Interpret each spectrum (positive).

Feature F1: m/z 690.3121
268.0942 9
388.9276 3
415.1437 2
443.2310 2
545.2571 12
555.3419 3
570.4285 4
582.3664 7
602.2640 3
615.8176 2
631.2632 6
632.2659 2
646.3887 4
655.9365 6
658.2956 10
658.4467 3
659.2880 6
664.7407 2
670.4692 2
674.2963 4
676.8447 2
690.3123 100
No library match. No confident formula. RT 372 s.

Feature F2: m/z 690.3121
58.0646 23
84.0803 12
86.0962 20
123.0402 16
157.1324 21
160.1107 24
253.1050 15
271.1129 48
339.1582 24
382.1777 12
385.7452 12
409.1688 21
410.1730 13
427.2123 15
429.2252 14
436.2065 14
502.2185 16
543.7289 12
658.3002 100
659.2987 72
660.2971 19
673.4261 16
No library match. No confident formula. By mass alone: 86.0962 C5H12N+, 84.0803 C5H10N+, 58.0646 C3H8N+. Commonly read as 86.0962 (leucine or isoleucine immonium), though other structures fit. RT 372 s.

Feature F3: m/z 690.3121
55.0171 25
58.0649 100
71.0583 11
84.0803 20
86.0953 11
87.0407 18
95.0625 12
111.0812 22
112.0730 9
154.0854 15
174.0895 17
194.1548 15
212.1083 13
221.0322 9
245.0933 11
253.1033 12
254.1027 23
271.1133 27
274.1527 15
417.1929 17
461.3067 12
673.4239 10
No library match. No confident formula. By mass alone: 111.0812 C7H11O+, 84.0803 C5H10N+, 58.0649 C3H8N+, 55.0171 C3H3O+. Commonly read as 84.0803 (lysine or pipecolate immonium), though other structures fit. RT 372 s.

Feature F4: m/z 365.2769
103.0502 3
126.0518 86 C4H9NNaO2+
166.0857 4
191.1449 3
219.0734 3
222.1475 5 C11H21NNaO2+
234.1840 3
240.2293 48
262.1811 3
262.2117 77
263.2173 18
272.1239 3
283.8605 2
307.2698 100 C17H36N2NaO+
307.8152 2
308.2748 8
319.1544 8
349.2200 5
350.8478 2
365.2773 71 C19H38N2NaO3+ (precursor)
[M+Na]+ of C19H38N2O3; a weak lead is Lauramidopropyl betaine, CCCCCCCCCCCC(=O)NCCC[N+](C)(C)CC(=O)[O-] or something close to it. A better scan would help confirm this. Estimated probability 0.58. RT 372 s.
Candidates for C19H38N2O3 [M+Na]+, with the chance of each: Lauramidopropyl betaine, CCCCCCCCCCCC(=O)NCCC[N+](C)(C)CC(=O)[O-] (58%); other (42%)

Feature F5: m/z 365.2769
53.0381 3
55.0542 36 C4H7+
57.0699 100 C4H9+
67.0540 66 C5H7+
71.0770 10
85.0997 28
132.9946 15
193.0907 13
198.1258 10
[M+Na]+ of C19H38N2O3; a weak lead is Lauramidopropyl betaine, CCCCCCCCCCCC(=O)NCCC[N+](C)(C)CC(=O)[O-] or something close to it. Estimated probability 0.64. RT 373 s.
Candidates for C19H38N2O3 [M+Na]+, with the chance of each: Lauramidopropyl betaine, CCCCCCCCCCCC(=O)NCCC[N+](C)(C)CC(=O)[O-] (64%); other (36%)

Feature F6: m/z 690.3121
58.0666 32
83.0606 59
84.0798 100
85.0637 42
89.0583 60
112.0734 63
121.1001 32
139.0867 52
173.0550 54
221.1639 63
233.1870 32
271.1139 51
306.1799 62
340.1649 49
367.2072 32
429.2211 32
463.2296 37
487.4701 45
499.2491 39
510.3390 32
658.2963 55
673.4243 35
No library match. No confident formula. By mass alone: 173.0550 C6H9N2O4+, 139.0867 C7H11N2O+, 84.0798 C5H10N+, 83.0606 C4H7N2+. Commonly read as 84.0798 (lysine or pipecolate immonium), though other structures fit. RT 373 s.

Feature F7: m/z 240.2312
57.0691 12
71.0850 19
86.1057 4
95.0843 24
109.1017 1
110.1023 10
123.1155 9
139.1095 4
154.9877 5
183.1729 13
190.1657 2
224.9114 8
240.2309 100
Composition C15H30NO+; not identified further. A better scan would help confirm this. RT 373 s.

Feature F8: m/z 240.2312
57.0700 100 C4H9+
58.0726 26
60.0428 5
69.0686 32
71.0857 45 C5H11+
81.0702 22 C6H9+
95.0828 16
97.1028 5
108.0133 8
109.1053 6
130.0619 20
211.0577 11
Tentative composition C15H30NO+. Possibly formed in the source. Estimated probability 0.85. RT 373 s.

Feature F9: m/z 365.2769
52.9991 17 CH2NaO+
55.0539 19 C4H7+
57.0703 100 C4H9+
58.0651 25 C3H8N+
58.0733 12
67.0544 4
71.0847 34 C5H11+
72.0902 6
85.0993 11
91.0534 6 C7H7+
95.0858 34 C7H11+
108.0405 9
109.1004 8 C8H13+
123.0587 10
125.1045 5 C5H14N2Na+
126.0536 12
155.0709 11 C8H11O3+
164.1071 13 C10H14NO+
183.1730 10 C12H23O+
230.9362 4
240.2325 80 C15H30NO+
241.2360 9
[M+Na]+ of C19H38N2O3; probably Lauramidopropyl betaine, CCCCCCCCCCCC(=O)NCCC[N+](C)(C)CC(=O)[O-] or a near isomer. Likely class: Carboxylic acids and derivatives. Estimated probability 0.86. RT 374 s.
Candidates for C19H38N2O3 [M+Na]+, with the chance of each: Lauramidopropyl betaine, CCCCCCCCCCCC(=O)NCCC[N+](C)(C)CC(=O)[O-] (86%); other (14%)

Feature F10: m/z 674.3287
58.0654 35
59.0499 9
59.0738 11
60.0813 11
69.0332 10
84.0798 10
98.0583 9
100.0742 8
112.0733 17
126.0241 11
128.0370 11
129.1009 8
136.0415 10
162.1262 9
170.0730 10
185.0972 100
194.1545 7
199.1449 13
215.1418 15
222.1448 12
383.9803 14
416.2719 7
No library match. No confident formula. By mass alone: 84.0798 C5H10N+, 60.0813 C3H10N+, 59.0499 C3H7O+, 58.0654 C3H8N+. RT 375 s.

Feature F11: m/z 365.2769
57.0698 74 C4H9+
58.0646 85 C3H8N+
70.0741 11
71.0841 12
81.0693 12 C6H9+
83.9743 18
85.1001 12 C6H13+
95.0322 10
95.0843 47
97.0999 15
109.1024 11
111.0799 18 C7H11O+
121.0722 18
122.0571 35 C5H9NNaO+
123.1155 7
126.0518 65 C4H9NNaO2+
126.0896 9 C5H13NNaO+
127.0563 15
165.1645 8 C12H21+
222.9668 10
240.2306 100 C15H30NO+
241.2375 8
[M+Na]+ of C19H38N2O3; a weak lead is Lauramidopropyl betaine, CCCCCCCCCCCC(=O)NCCC[N+](C)(C)CC(=O)[O-] or something close to it. Estimated probability 0.62. RT 376 s.
Candidates for C19H38N2O3 [M+Na]+, with the chance of each: Lauramidopropyl betaine, CCCCCCCCCCCC(=O)NCCC[N+](C)(C)CC(=O)[O-] (62%); other (38%)

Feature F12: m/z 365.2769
53.0003 7 CH2NaO+
56.0564 6
57.0699 100 C4H9+
58.0665 20
59.0613 6 C2H7N2+
67.0545 19 C5H7+
68.0484 9 C4H6N+
69.0700 12 C5H9+
71.0845 25 C5H11+
72.0882 12
74.9310 6
81.0331 7 C5H5O+
84.0437 2
85.0996 13
95.0847 19 C7H11+
107.0824 6
123.0144 3
[M+Na]+ of C19H38N2O3; probably Lauramidopropyl betaine, CCCCCCCCCCCC(=O)NCCC[N+](C)(C)CC(=O)[O-] or a near isomer. Estimated probability 0.87. RT 376 s.
Candidates for C19H38N2O3 [M+Na]+, with the chance of each: Lauramidopropyl betaine, CCCCCCCCCCCC(=O)NCCC[N+](C)(C)CC(=O)[O-] (87%); other (13%)

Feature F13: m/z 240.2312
53.0380 30 C4H5+
55.0542 100 C4H7+
57.0704 65 C4H9+
58.9947 27
79.0529 18
152.0638 4
179.8728 12
184.0296 19
Tentative composition C15H30NO+. Possibly formed in the source. Estimated probability 0.89. RT 376 s.

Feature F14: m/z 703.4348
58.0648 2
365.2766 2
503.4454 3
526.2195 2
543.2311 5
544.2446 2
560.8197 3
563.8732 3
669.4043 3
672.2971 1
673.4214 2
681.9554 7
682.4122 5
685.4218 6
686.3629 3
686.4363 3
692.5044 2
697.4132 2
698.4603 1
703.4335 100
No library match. No confident formula. Mass differences fit H2O to 685.4218, CH2O to 673.4214. By mass alone: 58.0648 C3H8N+. RT 377 s.

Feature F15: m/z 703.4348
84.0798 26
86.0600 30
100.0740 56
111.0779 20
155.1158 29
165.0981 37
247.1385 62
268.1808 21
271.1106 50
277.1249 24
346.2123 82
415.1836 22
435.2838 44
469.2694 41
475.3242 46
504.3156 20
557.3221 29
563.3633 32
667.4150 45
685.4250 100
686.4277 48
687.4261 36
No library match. No confident formula. Mass differences fit H2O to 685.4250, 2 H2O to 667.4150. By mass alone: 86.0600 C4H8NO+, 84.0798 C5H10N+. Commonly read as 84.0798 (lysine or pipecolate immonium), though other structures fit. RT 377 s.

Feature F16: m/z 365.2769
57.0703 37 C4H9+
58.0646 15 C3H8N+
60.0807 40 C3H10N+
71.0859 83 C5H11+
83.0842 28
86.1032 47
95.0353 11
95.0868 18
97.1024 42
109.1004 67 C8H13+
121.1024 14
122.0541 18
126.0534 27 C4H9NNaO2+
138.0149 30
151.0927 14
154.0033 16
165.1654 8
183.1738 57 C12H23O+
222.1858 6 C14H24NO+
240.2315 100 C15H30NO+
241.2356 22
326.2707 6
[M+Na]+ of C19H38N2O3; a weak lead is Lauramidopropyl betaine, CCCCCCCCCCCC(=O)NCCC[N+](C)(C)CC(=O)[O-] or something close to it. Estimated probability 0.62. RT 378 s.
Candidates for C19H38N2O3 [M+Na]+, with the chance of each: Lauramidopropyl betaine, CCCCCCCCCCCC(=O)NCCC[N+](C)(C)CC(=O)[O-] (62%); other (38%)

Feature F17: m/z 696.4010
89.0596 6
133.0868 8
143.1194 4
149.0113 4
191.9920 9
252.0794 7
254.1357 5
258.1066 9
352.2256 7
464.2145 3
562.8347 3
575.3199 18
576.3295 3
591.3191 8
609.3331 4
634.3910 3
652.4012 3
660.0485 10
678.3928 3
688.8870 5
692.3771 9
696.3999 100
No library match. No confident formula. Mass differences fit H2O to 678.3928. By mass alone: 89.0596 C4H9O2+. Commonly read as 89.0596 (polyethylene glycol unit), though other structures fit. RT 379 s.

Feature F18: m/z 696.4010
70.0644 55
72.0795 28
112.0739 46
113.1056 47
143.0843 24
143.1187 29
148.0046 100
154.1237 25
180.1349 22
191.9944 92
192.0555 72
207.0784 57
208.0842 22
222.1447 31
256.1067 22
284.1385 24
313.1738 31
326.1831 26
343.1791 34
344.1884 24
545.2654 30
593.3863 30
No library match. No confident formula. By mass alone: 143.1187 C7H15N2O+, 70.0644 C4H8N+. Commonly read as 70.0644 (proline immonium), though other structures fit. RT 379 s.

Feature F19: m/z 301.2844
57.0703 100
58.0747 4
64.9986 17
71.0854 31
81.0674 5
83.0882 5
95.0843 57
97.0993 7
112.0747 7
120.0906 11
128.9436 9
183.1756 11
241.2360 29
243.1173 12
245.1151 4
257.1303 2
Tentative composition C17H37N2O2+. RT 379 s.

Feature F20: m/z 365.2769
108.0155 11
121.0264 7 C5H6NaO2+
126.0524 67 C4H9NNaO2+
127.0554 5
161.1330 5 C12H17+
191.1449 7
203.0514 5
229.1917 10
240.2324 20 C15H30NO+
242.2349 4
262.2130 100 C15H29NNaO+
263.2158 16
264.2221 6
265.1492 7
274.8274 6
276.8124 4
307.2720 48
315.2303 7
333.1692 4
334.7998 7
360.3246 5
365.2768 65 C19H38N2NaO3+ (precursor)
[M+Na]+ of C19H38N2O3; probably Lauramidopropyl betaine, CCCCCCCCCCCC(=O)NCCC[N+](C)(C)CC(=O)[O-] or a near isomer. Likely class: Carboxylic acids and derivatives. Estimated probability 0.89. RT 379 s.
Candidates for C19H38N2O3 [M+Na]+, with the chance of each: Lauramidopropyl betaine, CCCCCCCCCCCC(=O)NCCC[N+](C)(C)CC(=O)[O-] (89%); other (11%)

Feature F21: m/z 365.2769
57.0703 100 C4H9+
58.0644 15 C3H8N+
69.0696 9 C5H9+
95.0868 22
107.0473 11 C5H8NaO+
123.0415 17 C5H8NaO2+
126.0516 18 C4H9NNaO2+
170.0261 14
193.0864 41
225.0757 16
240.2320 34 C15H30NO+
241.2331 19
255.8504 7
307.2788 15
[M+Na]+ of C19H38N2O3; probably Lauramidopropyl betaine, CCCCCCCCCCCC(=O)NCCC[N+](C)(C)CC(=O)[O-] or a near isomer. Estimated probability 0.87. RT 380 s.
Candidates for C19H38N2O3 [M+Na]+, with the chance of each: Lauramidopropyl betaine, CCCCCCCCCCCC(=O)NCCC[N+](C)(C)CC(=O)[O-] (87%); other (13%)

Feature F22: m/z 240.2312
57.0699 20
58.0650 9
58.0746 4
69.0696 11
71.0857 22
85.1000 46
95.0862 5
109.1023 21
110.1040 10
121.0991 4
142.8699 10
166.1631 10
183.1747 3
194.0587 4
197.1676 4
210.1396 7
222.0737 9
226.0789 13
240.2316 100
Tentative composition C15H30NO+. A better scan would help confirm this. RT 380 s.

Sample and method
Organisms in the study include: Tolypocladium inflatum, Tolypocladium geodes, Tolypocladium cylindrosporum, Tolypocladium tundrense
Mass spectrometer: 6545 Q-TOF LC/MS
Preparation in this study: Fungal extracts were prefractionated and further separated by HPLC; fractions analysed on an Agilent 6545 Q-TOF LC/MS.
Study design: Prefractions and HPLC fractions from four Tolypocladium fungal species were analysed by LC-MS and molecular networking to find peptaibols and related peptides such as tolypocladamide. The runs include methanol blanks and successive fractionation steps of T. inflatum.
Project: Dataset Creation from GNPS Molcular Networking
